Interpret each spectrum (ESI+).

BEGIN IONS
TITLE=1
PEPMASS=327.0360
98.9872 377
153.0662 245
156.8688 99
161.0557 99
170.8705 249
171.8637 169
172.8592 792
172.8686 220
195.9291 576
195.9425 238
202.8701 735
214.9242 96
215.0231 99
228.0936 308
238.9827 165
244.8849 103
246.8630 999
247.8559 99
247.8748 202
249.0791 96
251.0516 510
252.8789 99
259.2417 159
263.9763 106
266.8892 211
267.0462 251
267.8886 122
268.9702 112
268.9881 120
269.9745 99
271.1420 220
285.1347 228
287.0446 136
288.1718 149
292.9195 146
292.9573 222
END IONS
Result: Reads as inorganic or metal-containing ion. Retention 2.6 min.

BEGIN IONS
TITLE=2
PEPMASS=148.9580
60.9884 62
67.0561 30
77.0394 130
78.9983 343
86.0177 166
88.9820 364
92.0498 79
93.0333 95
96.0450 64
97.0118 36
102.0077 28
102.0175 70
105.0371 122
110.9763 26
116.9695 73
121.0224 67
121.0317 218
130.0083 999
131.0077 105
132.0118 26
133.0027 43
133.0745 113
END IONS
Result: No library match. No formula scored well. Retention 0.1 min.

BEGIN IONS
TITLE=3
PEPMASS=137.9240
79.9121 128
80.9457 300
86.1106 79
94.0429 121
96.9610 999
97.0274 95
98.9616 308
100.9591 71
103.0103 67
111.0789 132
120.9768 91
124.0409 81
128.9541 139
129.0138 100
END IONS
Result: Reads as inorganic or metal-containing ion. Retention 0.1 min.

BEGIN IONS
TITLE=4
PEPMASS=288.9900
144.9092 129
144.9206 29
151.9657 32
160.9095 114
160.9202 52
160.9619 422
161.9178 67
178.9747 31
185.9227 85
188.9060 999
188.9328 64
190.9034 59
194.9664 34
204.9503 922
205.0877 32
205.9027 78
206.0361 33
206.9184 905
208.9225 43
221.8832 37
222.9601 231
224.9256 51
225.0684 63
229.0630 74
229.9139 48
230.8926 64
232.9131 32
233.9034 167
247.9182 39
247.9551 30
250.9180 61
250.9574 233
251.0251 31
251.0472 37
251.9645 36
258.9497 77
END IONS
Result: Reads as inorganic or metal-containing ion. Retention 3.1 min.

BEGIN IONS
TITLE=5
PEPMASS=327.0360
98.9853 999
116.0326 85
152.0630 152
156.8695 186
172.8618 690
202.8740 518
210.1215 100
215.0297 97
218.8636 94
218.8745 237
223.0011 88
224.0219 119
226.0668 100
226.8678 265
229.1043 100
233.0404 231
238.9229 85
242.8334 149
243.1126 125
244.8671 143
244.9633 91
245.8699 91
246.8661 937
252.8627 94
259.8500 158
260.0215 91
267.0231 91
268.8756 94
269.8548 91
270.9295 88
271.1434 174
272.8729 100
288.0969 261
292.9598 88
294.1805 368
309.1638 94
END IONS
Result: Reads as inorganic or metal-containing ion. Retention 1.6 min.

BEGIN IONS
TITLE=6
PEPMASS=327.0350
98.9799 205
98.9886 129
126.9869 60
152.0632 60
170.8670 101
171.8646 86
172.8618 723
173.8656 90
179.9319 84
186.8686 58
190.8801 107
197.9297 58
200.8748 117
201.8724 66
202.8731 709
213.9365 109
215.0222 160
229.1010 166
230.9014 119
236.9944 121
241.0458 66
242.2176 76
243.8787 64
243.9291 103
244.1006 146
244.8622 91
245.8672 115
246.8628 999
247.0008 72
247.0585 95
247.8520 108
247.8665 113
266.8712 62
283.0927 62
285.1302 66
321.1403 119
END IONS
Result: Reads as inorganic or metal-containing ion. Retention 0.6 min.

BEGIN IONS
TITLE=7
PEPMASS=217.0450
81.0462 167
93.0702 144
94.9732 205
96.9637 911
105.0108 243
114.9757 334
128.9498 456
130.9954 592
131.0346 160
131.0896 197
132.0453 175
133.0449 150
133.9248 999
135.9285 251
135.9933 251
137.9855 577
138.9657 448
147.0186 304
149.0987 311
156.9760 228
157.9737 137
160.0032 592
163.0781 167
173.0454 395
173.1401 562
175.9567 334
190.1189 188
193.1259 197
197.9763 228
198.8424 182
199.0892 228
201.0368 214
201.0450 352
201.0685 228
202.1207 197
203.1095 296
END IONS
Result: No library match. No formula scored well. Retention 2.7 min.

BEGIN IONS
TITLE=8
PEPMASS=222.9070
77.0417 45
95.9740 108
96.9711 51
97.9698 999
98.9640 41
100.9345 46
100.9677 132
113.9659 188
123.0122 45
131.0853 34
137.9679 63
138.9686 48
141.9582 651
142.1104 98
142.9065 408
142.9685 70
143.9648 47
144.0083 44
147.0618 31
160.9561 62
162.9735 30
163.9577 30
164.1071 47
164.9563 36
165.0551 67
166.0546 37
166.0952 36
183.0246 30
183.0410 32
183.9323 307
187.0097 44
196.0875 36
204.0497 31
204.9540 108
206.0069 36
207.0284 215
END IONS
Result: Reads as inorganic or metal-containing ion. Retention 1.9 min.

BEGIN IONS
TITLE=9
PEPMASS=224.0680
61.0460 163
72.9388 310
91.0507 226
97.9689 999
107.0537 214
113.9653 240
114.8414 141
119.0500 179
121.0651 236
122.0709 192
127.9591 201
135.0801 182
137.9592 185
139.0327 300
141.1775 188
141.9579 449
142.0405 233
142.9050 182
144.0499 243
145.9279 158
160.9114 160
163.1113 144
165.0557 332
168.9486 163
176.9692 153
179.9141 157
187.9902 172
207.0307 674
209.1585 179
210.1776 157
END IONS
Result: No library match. No formula scored well. Retention 0.1 min.

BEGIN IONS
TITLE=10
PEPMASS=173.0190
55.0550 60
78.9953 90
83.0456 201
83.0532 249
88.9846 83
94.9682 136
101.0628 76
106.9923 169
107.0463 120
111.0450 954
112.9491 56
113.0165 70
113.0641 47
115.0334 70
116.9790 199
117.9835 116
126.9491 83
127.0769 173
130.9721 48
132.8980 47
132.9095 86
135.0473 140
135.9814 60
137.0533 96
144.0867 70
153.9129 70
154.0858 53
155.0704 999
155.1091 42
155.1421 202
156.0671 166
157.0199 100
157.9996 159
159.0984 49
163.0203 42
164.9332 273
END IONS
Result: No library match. No formula scored well. Retention 3.0 min.

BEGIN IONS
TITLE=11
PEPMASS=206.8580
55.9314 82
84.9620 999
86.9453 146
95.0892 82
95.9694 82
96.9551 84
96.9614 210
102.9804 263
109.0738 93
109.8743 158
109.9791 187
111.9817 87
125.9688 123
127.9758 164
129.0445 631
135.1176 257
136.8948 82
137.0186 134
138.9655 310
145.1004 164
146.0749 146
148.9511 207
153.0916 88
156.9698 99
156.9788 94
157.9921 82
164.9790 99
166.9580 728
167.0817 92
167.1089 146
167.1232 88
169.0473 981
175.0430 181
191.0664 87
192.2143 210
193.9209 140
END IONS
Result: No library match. No formula scored well. Retention 3.1 min.

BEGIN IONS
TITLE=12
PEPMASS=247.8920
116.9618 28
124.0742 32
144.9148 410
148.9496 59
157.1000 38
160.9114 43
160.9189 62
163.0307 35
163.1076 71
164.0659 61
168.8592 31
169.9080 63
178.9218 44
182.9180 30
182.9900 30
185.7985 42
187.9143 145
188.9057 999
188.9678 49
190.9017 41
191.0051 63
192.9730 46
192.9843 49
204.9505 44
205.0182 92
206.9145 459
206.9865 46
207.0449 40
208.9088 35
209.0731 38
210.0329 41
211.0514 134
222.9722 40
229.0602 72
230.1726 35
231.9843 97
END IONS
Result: Reads as inorganic or metal-containing ion. Retention 3.0 min.

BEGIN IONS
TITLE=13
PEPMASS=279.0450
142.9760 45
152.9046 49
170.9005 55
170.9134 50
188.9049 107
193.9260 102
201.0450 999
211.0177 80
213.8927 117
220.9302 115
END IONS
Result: Reads as inorganic or metal-containing ion. Retention 1.1 min.

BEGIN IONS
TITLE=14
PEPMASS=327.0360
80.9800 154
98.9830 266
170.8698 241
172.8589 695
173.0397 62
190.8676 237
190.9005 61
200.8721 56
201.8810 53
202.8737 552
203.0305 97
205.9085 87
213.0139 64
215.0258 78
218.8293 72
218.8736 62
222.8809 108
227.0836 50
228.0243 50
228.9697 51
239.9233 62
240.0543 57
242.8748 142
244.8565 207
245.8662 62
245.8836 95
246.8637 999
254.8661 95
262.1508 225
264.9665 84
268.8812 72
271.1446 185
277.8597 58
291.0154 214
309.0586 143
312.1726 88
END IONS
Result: Reads as inorganic or metal-containing ion. Retention 1.1 min.

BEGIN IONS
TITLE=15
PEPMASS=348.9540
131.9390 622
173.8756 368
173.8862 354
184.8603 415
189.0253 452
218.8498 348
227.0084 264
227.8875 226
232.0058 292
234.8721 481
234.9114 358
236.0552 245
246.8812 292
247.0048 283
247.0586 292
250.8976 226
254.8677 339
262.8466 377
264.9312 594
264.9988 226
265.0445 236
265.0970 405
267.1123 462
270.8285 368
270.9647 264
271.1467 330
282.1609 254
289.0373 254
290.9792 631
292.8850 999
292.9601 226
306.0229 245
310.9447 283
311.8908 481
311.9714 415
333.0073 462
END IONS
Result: Reads as inorganic or metal-containing ion. Retention 0.5 min.

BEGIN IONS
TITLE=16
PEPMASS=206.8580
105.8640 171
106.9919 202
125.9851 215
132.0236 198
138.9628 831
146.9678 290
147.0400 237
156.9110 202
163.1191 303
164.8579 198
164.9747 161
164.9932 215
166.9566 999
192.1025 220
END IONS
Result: Reads as inorganic or metal-containing ion. Retention 2.1 min.

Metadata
Acquired on: Xevo TQ MS
Sample: run type: blank
Dataset: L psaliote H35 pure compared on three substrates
